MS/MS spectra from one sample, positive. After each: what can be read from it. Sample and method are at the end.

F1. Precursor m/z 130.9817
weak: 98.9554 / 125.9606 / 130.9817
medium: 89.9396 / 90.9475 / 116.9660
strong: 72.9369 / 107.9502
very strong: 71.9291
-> Likely inorganic or metal-containing ion. Eluted at 189 s.

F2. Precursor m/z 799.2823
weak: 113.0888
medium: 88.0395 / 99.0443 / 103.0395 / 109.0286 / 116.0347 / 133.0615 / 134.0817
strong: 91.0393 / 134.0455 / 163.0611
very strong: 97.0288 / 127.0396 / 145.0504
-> By mass alone: 145.0504 C7H5N4+, 134.0455 C5H4N5+, 109.0286 C6H5O2+, 99.0443 C5H7O2+, 97.0288 C5H5O2+, 91.0393 C3H7O3+, 88.0395 C3H6NO2+. Eluted at 48 s.

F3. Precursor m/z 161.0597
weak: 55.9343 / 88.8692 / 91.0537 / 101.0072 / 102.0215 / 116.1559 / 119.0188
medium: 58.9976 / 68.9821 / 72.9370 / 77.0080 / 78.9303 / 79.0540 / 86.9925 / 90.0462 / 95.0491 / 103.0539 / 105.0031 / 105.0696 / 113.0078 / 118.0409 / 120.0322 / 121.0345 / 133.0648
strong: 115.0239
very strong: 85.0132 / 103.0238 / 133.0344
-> Tentative composition C10H9O2+. May be an in-source fragment. Much of the strong signal is not assigned to this ion. Eluted at 41 s.

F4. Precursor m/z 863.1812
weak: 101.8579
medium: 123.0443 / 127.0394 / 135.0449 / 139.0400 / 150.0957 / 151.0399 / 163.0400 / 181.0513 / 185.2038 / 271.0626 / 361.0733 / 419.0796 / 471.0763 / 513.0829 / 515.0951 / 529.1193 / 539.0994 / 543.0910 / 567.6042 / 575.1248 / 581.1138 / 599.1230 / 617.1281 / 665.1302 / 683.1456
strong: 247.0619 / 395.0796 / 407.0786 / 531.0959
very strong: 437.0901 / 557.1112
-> By mass alone: 127.0394 C6H7O3+, 123.0443 C7H7O2+. Eluted at 80 s.

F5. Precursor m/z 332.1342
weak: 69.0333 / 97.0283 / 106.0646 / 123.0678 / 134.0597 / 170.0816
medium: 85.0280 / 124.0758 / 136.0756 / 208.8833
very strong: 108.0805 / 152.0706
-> Tentatively Pyridoxine + O-Hex, Cc1ncc(COC2OC(CO)C(O)C(O)C2O)c(CO)c1O or a related isomer (C14H21NO8, [M+H]+). Class: Pyridines and derivatives. Eluted at 57 s.
Assigned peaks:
m/z 170.0816 C8H12NO3+
m/z 152.0706 C8H10NO2+
m/z 136.0756 C8H10NO+
m/z 124.0758 C7H10NO+
m/z 108.0805 C7H10N+
m/z 97.0283 C5H5O2+
m/z 85.0280 C4H5O2+
Possible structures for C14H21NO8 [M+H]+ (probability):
0.24 Pyridoxine + O-Hex, Cc1ncc(COC2OC(CO)C(O)C(O)C2O)c(CO)c1O
0.06 Cc1ncc(COCC2OC(O)C(O)C(O)C2O)c(CO)c1O
0.04 Cc1ncc(COC2(CO)OC(CO)C(O)C2O)c(CO)c1O
0.66 not listed

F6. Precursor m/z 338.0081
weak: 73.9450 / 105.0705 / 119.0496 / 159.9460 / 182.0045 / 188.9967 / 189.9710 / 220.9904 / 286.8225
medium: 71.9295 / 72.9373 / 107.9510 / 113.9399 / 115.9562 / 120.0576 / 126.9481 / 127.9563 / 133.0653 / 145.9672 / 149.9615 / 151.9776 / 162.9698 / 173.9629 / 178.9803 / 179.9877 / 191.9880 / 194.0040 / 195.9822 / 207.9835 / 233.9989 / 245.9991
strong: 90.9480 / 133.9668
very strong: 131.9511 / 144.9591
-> Likely inorganic or metal-containing ion. Eluted at 160 s.

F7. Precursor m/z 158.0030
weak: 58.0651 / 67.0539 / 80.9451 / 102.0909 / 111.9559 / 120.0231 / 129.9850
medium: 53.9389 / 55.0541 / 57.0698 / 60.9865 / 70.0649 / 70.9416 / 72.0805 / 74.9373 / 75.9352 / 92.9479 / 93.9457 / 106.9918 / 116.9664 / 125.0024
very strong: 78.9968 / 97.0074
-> Not annotated. Eluted at 174 s.

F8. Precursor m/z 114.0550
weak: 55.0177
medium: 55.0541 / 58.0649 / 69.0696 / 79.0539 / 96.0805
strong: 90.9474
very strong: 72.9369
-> Tentative composition C5H8NO2+. Much of the strong signal is not assigned to this ion. Eluted at 190 s.

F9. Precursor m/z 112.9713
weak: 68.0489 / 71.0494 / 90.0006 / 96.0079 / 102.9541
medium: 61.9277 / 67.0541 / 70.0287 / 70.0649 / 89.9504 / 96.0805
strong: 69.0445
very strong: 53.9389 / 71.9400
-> Unassigned. Eluted at 144 s.

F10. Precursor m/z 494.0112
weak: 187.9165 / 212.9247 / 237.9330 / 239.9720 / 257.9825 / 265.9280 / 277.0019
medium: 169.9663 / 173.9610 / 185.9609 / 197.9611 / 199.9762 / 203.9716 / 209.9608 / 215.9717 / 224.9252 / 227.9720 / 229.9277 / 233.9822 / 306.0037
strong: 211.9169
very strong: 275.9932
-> Likely inorganic or metal-containing ion. Eluted at 51 s.

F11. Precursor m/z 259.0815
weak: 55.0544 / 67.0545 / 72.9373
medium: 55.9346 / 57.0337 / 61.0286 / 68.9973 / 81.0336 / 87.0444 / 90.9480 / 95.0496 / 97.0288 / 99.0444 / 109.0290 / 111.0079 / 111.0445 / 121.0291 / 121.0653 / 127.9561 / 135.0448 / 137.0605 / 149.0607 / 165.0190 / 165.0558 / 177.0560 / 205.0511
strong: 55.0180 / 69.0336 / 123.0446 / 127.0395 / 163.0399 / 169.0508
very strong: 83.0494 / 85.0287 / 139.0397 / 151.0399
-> Ion C11H15O7+, likely [M+H]+ of C11H14O7; structure open. Eluted at 71 s.
Assigned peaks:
m/z 135.0448 C8H7O2+
m/z 127.0395 C6H7O3+
m/z 123.0446 C7H7O2+
m/z 121.0653 C8H9O+
m/z 121.0291 C7H5O2+
m/z 111.0445 C6H7O2+
m/z 111.0079 C5H3O3+
m/z 109.0290 C6H5O2+
m/z 99.0444 C5H7O2+
m/z 97.0288 C5H5O2+
m/z 95.0496 C6H7O+
m/z 87.0444 C4H7O2+
m/z 85.0287 C4H5O2+
m/z 83.0494 C5H7O+
m/z 81.0336 C5H5O+
m/z 69.0336 C4H5O+
m/z 68.9973 C3HO2+
m/z 67.0545 C5H7+
m/z 61.0286 C2H5O2+
m/z 57.0337 C3H5O+
m/z 55.0544 C4H7+
m/z 55.0180 C3H3O+

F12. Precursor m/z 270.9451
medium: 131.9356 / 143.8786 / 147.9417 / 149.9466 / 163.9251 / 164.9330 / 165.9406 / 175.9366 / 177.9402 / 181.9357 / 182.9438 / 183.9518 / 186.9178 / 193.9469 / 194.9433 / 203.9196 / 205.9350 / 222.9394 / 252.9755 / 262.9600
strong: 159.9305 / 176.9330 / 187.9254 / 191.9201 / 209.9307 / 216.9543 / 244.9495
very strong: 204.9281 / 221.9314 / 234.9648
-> Likely inorganic or metal-containing ion. Eluted at 42 s.

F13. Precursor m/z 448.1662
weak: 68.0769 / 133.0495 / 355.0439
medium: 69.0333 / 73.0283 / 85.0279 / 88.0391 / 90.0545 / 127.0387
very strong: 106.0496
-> Candidate ion formulas, none certain: C15H30NO14+ (88% of fragment height). If C15H30NO14+: main product ions: 133.0495 C5H9O4+, 127.0387 C6H7O3+, 85.0279 C4H5O2+, 73.0283 C3H5O2+, 69.0333 C4H5O+. Eluted at 48 s.

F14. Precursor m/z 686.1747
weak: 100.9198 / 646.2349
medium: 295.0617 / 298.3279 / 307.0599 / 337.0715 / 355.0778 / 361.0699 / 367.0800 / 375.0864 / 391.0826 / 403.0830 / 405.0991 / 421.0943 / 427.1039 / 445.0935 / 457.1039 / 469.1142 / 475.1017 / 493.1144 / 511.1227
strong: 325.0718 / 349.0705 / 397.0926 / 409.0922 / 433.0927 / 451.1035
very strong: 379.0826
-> Candidate ion formulas, none certain: C29H36NO16S+ (100% of fragment height). Eluted at 173 s.

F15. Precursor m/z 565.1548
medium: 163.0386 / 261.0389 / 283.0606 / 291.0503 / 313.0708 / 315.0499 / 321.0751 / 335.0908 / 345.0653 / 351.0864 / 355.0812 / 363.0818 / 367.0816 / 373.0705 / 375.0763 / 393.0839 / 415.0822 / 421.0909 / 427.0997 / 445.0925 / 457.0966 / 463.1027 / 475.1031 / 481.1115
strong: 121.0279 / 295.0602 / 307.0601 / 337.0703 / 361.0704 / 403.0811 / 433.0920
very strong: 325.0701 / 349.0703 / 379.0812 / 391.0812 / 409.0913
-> The ion is C26H29O14+. Class: Flavonoids. Eluted at 213 s.
Assigned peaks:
m/z 481.1115 C25H21O10+
m/z 475.1031 C26H19O9+
m/z 463.1027 C25H19O9+
m/z 457.0966 C19H21O13+
m/z 445.0925 C25H17O8+
m/z 433.0920 C24H17O8+
m/z 421.0909 C23H17O8+
m/z 403.0811 C23H15O7+
m/z 375.0763 C11H19O14+
m/z 367.0816 C20H15O7+
m/z 355.0812 C19H15O7+
m/z 351.0864 C20H15O6+
m/z 345.0653 C10H17O13+
m/z 337.0703 C19H13O6+
m/z 335.0908 C20H15O5+
m/z 325.0701 C18H13O6+
m/z 321.0751 C19H13O5+
m/z 315.0499 C16H11O7+
m/z 313.0708 C17H13O6+
m/z 307.0601 C18H11O5+
m/z 295.0602 C17H11O5+
m/z 291.0503 C14H11O7+
m/z 283.0606 C16H11O5+
m/z 261.0389 C13H9O6+
m/z 163.0386 C9H7O3+
m/z 121.0279 C7H5O2+

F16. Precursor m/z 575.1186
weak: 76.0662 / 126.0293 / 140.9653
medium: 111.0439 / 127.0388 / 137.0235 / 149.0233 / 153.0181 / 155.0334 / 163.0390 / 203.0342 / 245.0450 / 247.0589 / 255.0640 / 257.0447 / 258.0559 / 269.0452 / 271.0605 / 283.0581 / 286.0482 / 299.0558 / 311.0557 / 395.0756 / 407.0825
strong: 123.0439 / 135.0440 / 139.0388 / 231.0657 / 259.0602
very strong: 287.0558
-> Ion C30H23O12+, likely [M+H]+ of C30H22O12; structure open. Eluted at 214 s.
Assigned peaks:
m/z 395.0756 C21H15O8+
m/z 271.0605 C15H11O5+
m/z 259.0602 C14H11O5+
m/z 257.0447 C14H9O5+
m/z 255.0640 C15H11O4+
m/z 247.0589 C13H11O5+
m/z 231.0657 C13H11O4+
m/z 203.0342 C11H7O4+
m/z 163.0390 C9H7O3+
m/z 155.0334 C7H7O4+
m/z 153.0181 C7H5O4+
m/z 149.0233 C8H5O3+
m/z 139.0388 C7H7O3+
m/z 137.0235 C7H5O3+
m/z 135.0440 C8H7O2+
m/z 127.0388 C6H7O3+
m/z 123.0439 C7H7O2+
m/z 111.0439 C6H7O2+
Possible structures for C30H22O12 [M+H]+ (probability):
0.06 O=C1Cc2c(O)cc3c(c2OC1c1ccc(O)c(O)c1)C1c2c(O)cc(O)cc2OC(c2ccc(O)c(O)c2)(O3)C1O (in silico)
0.04 O=C1Cc2c(O)cc(O)c(C3C(=O)C(c4ccc(O)c(O)c4)Oc4cc(O)cc(O)c43)c2OC1c1ccc(O)c(O)c1
0.90 not listed

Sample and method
Sample origin: Piper
Instrument: Orbitrap ID-X
Preparation in this study: Leaf tissue extracted with ethanol/water (75:25); LC-HRMS on Orbitrap ID-X, dd-MS2 acquisition, 1 uL injection.
Study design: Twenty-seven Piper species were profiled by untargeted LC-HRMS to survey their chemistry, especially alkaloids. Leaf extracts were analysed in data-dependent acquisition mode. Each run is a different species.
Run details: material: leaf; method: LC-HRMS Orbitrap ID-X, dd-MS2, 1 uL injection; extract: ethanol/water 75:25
Study: Piper Plants LC-HRMS Screening
